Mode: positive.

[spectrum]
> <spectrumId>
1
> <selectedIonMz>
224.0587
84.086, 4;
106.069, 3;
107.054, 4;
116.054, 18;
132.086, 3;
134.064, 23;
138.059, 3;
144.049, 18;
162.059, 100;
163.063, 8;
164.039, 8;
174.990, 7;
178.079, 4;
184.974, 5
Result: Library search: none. Formula candidates: C7H14NO5S+ (75% of fragment height). The first would be C7H13NO5S as [M+H]+. Assuming C7H14NO5S+: fragments: 164.039 C5H10NO3S+, 162.059 C6H12NO2S+, 144.049 C6H10NOS+, 134.064 C5H12NOS+, 116.054 C5H10NS+. Eluted at 43 s.

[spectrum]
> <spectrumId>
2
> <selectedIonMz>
434.1904
127.091, 13;
169.101, 43 = C13H13+;
201.074, 30 = C13H13S+;
235.058, 8;
240.178, 8 = C14H26NS+;
257.199, 10 = C12H25N4O2+;
272.145, 8 = C12H22N3O2S+;
289.171, 8 = C12H25N4O2S+;
306.133, 9 = C12H24N3O2S2+;
323.159, 16 = C12H27N4O2S2+;
374.169, 8 = C15H28N5O2S2+ loss of C2H4O2;
392.182, 20 = C15H30N5O3S2+ loss of C2H2O;
416.177, 10;
434.191, 100 = C17H32N5O4S2+ precursor
Result: C17H32N5O4S2+; most likely C17H31N5O4S2 as [M+H]+. No structure assigned. A better scan would help confirm this. (p = 0.77). Eluted at 49 s.

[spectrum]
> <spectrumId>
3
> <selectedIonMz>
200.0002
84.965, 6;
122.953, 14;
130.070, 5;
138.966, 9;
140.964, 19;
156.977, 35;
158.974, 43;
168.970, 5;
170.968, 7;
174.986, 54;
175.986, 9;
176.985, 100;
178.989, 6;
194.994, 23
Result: Likely inorganic or metal-containing ion. (p = 0.80). Eluted at 54 s.

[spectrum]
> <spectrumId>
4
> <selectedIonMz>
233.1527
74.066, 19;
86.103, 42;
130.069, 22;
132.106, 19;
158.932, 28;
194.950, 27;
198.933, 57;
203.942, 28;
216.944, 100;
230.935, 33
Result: Tentative composition C10H21N2O4+. A better scan would help confirm this. Some main peaks are unassigned, so the spectrum may be mixed. Eluted at 55 s.

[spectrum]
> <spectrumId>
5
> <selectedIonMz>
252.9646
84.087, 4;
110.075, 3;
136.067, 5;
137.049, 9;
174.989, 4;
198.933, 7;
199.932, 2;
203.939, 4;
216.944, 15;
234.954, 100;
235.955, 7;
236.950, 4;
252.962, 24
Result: Likely inorganic or metal-containing ion. (p = 0.80). Eluted at 60 s.

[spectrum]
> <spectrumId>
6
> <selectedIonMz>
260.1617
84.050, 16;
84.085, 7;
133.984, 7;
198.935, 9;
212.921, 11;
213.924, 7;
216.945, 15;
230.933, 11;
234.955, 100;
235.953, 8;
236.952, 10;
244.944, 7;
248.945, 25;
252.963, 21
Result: The ion is C11H22N3O4+. A better scan would help confirm this. Some main peaks are unassigned, so the spectrum may be mixed. Eluted at 62 s.

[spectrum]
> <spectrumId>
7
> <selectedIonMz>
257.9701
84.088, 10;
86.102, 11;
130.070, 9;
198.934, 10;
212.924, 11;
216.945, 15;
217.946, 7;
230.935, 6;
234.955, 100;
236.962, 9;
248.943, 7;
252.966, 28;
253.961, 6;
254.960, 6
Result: Likely inorganic or metal-containing ion. (p = 0.80). Eluted at 68 s.

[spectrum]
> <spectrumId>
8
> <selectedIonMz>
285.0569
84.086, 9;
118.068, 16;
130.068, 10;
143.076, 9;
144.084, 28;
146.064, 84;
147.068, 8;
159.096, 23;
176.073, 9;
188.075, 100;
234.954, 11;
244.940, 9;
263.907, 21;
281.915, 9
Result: The ion is C11H13N2O5S+. Some main peaks are unassigned, so the spectrum may be mixed. Eluted at 70 s.

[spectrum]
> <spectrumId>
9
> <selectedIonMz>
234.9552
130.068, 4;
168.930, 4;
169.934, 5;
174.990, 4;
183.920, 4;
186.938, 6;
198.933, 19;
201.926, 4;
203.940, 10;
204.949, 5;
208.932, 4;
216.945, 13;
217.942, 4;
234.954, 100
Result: Likely inorganic or metal-containing ion. (p = 0.80). Eluted at 75 s.

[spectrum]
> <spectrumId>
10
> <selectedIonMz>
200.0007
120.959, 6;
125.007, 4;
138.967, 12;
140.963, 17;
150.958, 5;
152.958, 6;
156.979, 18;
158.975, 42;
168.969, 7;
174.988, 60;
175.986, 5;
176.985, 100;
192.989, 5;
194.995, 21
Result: Likely inorganic or metal-containing ion. (p = 0.80). Eluted at 83 s.

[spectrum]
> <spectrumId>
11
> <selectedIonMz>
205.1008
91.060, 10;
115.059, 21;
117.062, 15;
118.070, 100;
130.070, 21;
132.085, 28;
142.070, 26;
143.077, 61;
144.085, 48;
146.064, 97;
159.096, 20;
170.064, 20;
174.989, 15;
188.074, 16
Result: C11H13N2O2+; most likely C11H12N2O2 as [M+H]+. No structure assigned. Some main peaks are unassigned, so the spectrum may be mixed. Eluted at 93 s.

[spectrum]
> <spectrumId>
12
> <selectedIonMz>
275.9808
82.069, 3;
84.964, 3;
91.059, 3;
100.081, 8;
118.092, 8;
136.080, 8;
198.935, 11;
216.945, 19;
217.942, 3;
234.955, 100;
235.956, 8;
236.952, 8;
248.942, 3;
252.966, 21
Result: Likely inorganic or metal-containing ion. (p = 0.80). Eluted at 99 s.

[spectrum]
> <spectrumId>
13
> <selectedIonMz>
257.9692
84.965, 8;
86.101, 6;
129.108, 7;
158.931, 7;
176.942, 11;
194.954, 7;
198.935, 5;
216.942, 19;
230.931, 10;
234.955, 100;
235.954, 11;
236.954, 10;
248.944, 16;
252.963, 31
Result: Likely inorganic or metal-containing ion. (p = 0.80). Eluted at 102 s.

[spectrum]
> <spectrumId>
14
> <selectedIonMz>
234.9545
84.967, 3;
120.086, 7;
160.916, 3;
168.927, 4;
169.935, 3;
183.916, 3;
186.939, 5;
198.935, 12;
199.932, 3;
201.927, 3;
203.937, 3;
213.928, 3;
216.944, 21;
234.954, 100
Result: Likely inorganic or metal-containing ion. (p = 0.80). Eluted at 102 s.

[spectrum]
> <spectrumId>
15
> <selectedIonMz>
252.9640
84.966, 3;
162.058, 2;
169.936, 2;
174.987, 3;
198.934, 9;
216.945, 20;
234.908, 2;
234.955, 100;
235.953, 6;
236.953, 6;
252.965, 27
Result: Likely inorganic or metal-containing ion. (p = 0.80). Eluted at 107 s.

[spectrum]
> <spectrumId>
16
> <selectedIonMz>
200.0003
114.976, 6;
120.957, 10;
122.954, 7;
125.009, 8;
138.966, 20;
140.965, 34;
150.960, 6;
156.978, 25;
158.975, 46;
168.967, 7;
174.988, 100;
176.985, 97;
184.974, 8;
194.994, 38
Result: Likely inorganic or metal-containing ion. (p = 0.80). Eluted at 119 s.

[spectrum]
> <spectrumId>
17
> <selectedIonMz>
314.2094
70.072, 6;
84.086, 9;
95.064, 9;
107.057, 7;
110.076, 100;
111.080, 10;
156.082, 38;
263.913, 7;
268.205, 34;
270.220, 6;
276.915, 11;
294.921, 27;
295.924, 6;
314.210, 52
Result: Tentative composition C15H28N3O4+. A better scan would help confirm this. Eluted at 137 s.

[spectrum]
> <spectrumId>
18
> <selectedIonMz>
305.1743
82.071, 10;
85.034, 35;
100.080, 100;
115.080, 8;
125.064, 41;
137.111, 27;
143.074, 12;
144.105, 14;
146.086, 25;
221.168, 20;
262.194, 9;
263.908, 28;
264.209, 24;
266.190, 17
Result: Tentative composition C13H25N2O6+. A better scan would help confirm this. Some main peaks are unassigned, so the spectrum may be mixed. Eluted at 139 s.

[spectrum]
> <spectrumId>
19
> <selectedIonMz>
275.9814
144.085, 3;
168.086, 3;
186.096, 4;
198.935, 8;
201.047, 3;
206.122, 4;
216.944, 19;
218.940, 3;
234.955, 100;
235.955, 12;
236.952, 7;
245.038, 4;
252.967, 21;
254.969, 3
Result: Likely inorganic or metal-containing ion. (p = 0.80). Eluted at 141 s.

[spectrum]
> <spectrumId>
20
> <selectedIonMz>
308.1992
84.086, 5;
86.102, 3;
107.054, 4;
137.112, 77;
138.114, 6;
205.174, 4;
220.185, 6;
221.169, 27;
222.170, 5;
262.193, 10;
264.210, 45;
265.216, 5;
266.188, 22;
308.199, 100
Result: Tentative composition C16H26N3O3+. A better scan would help confirm this. Eluted at 143 s.

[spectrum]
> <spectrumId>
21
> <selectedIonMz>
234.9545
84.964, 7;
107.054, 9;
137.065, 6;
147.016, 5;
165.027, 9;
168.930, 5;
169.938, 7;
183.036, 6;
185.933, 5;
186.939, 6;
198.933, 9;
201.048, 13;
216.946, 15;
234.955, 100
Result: Likely inorganic or metal-containing ion. A better scan would help confirm this. (p = 0.75). Eluted at 144 s.

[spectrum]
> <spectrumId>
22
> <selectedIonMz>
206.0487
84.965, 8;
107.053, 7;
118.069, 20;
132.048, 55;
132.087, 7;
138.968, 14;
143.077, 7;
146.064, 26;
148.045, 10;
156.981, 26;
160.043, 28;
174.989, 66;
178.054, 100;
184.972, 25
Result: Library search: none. No formula scored well. Losses from the precursor: CO to 178.054, CH2O2 to 160.043, C2H2O3 to 132.048. Eluted at 144 s.

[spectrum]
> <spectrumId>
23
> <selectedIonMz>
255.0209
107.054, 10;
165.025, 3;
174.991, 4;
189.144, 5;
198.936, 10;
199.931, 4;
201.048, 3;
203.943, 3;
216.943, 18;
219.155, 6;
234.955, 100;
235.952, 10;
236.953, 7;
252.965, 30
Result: Likely inorganic or metal-containing ion. (p = 0.80). Eluted at 145 s.

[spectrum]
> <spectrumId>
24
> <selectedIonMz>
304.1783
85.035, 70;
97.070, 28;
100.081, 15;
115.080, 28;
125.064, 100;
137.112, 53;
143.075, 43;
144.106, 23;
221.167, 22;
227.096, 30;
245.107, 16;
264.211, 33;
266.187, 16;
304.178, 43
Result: The ion is C14H26NO6+. Some main peaks are unassigned, so the spectrum may be mixed. Eluted at 147 s.

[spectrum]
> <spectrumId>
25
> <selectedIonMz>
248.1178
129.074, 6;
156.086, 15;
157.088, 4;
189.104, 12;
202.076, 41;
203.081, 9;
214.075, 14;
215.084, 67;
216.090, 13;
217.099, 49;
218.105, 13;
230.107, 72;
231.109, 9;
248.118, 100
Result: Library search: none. No formula scored well. Losses from the precursor: H2O to 230.107, C2H6O to 202.076. Eluted at 149 s.

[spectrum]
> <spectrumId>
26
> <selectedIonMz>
328.1891
83.067, 8;
84.086, 13;
95.066, 8;
107.054, 9;
110.076, 51;
116.076, 12;
137.064, 7;
156.081, 13 = C11H10N+;
263.907, 13;
282.185, 100 = C14H24N3O3+ loss of CH2O2;
283.186, 19;
326.157, 7;
326.207, 10;
328.191, 33 = C15H26N3O5+ precursor
Result: Tentative composition C15H26N3O5+. A better scan would help confirm this. (p = 0.72). Eluted at 149 s.

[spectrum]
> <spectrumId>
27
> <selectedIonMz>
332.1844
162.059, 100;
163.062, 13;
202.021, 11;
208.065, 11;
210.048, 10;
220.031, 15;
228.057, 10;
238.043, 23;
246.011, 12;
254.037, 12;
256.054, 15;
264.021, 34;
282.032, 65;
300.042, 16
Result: Tentative composition C14H26N3O6+. A better scan would help confirm this. Some main peaks are unassigned, so the spectrum may be mixed. Eluted at 154 s.

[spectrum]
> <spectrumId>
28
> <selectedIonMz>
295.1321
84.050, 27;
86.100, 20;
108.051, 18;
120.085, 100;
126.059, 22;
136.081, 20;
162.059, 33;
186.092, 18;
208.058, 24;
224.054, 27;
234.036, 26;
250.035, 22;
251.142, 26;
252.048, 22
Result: The ion is C14H19N2O5+. A better scan would help confirm this. Some main peaks are unassigned, so the spectrum may be mixed. Eluted at 154 s.

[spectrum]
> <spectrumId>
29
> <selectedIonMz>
230.0459
116.055, 21 = C5H10NS+;
116.075, 8;
117.058, 9;
134.065, 20 = C5H12NOS+ loss of C2HNaO3;
135.068, 10;
144.048, 21 = C6H10NOS+ loss of CH3NaO3;
145.051, 13 = C6H9O4+ loss of CH4NNaS;
162.059, 100 = C6H12NO2S+ loss of CHNaO2;
163.063, 50;
208.032, 8;
210.047, 16;
220.029, 12;
226.050, 9;
228.057, 9
Result: C7H13NNaO4S+; most likely C7H13NO4S as [M+Na]+. No structure assigned. Class: Carboxylic acids and derivatives. This ion alone may not settle the call. (p = 0.76). Eluted at 157 s.

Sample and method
Organism or sample type: Mus musculus
Acquired on: impact
Preparation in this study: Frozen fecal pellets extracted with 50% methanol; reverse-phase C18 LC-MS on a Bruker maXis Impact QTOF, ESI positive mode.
Material: feces
Method: LC-MS C18 positive ESI, maXis Impact
Health: Chagas disease (infected)
Treatment: Trypanosoma cruzi infection (CL+Luc)
Extract: 50% methanol
Latitude and longitude as deposited: 32.84 N, 117.26 W
Infection phase: pre
Time: day 0 post-infection
